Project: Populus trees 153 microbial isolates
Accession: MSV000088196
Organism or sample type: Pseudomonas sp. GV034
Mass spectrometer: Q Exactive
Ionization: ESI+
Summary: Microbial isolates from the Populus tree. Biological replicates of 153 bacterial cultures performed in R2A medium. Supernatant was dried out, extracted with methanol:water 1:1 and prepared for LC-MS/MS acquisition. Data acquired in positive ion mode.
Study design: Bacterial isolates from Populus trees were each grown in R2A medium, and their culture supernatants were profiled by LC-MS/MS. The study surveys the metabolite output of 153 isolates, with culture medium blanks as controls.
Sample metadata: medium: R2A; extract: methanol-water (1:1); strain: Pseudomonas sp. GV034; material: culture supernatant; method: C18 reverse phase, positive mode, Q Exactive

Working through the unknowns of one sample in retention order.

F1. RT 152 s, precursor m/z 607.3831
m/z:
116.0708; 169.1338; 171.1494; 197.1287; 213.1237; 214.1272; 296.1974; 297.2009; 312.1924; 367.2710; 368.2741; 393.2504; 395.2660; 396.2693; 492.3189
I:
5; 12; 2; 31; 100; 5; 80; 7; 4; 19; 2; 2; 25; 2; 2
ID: [M+H]+ of C30H50N6O7; a weak lead is CC(C)C(NC(=O)C1CCCN1)C(=O)NC(C(=O)NC(C(=O)N1CCCC1C(=O)N1CCCC1C(=O)O)C(C)C)C(C)C or something close to it.
Chance of each structure for C30H50N6O7 [M+H]+: CC(C)C(NC(=O)C1CCCN1)C(=O)NC(C(=O)NC(C(=O)N1CCCC1C(=O)N1CCCC1C(=O)O)C(C)C)C(C)C 0.65; CC(C)C(N)C(=O)N1CCCC1C(=O)NC(C(=O)NC(C(=O)N1CCCC1C(=O)N1CCCC1C(=O)O)C(C)C)C(C)C (in silico) 0.04; none of these 0.31
Fragment ions: 116.0708 = C5H10NO2+; 169.1338 = C9H17N2O+; 197.1287 = C10H17N2O2+; 213.1237 = C10H17N2O3+; 296.1974 = C15H26N3O3+; 312.1924 = C15H26N3O4+; 395.2660 = C20H35N4O4+

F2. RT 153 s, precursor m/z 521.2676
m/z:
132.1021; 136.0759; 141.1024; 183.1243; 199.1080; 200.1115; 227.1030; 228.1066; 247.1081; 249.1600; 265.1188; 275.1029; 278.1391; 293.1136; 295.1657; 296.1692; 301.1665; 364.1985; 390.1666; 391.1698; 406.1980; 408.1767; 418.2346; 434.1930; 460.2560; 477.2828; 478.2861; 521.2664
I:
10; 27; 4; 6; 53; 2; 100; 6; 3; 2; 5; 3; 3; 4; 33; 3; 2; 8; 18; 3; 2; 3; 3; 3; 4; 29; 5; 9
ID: By mass alone: 136.0759 C8H10NO+, 132.1021 C6H14NO2+. Often a marker: 136.0759 (tyrosine immonium); isomers are possible. Ranked ion formulas (unconfirmed): C27H41N2O6S+ 0.34.

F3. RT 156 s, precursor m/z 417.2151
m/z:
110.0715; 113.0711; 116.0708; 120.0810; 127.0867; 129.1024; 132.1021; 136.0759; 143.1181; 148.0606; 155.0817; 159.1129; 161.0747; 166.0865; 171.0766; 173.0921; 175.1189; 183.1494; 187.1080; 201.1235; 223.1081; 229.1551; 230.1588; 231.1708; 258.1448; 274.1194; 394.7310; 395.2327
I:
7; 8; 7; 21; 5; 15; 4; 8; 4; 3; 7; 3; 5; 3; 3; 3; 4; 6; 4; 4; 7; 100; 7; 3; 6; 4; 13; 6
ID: By mass alone: 155.0817 C7H11N2O2+, 136.0759 C8H10NO+, 116.0708 C5H10NO2+, 113.0711 C5H9N2O+, 110.0715 C5H8N3+.
